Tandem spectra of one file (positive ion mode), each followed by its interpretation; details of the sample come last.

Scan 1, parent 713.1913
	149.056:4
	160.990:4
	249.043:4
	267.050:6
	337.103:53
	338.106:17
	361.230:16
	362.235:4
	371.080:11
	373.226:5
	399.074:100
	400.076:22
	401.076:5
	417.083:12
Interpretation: Tentative formulas, best first: C23H41N2O21S+ 0.16. Retention time: 356 s.

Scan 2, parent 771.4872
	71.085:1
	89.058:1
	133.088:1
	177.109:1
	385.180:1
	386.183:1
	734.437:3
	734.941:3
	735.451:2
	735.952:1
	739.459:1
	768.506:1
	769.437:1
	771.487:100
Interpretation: Neutral losses: CH4O to 739.459. By mass alone: 89.058 C4H9O2+, 71.085 C5H11+. Possible markers: 89.058 (polyethylene glycol unit). Retention time: 415 s.

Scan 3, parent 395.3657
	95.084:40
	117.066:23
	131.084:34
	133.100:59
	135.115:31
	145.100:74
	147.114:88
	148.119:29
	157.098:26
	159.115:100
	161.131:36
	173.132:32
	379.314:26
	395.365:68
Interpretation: Tentative composition C29H47+. This scan alone may not settle the call. Retention time: 455 s.

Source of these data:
Species: Homo sapiens
Acquired on: maXis
Clinical group: pregnant
Method: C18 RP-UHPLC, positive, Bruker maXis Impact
Material: vaginal swab
Treatment: before probiotic supplement
Study: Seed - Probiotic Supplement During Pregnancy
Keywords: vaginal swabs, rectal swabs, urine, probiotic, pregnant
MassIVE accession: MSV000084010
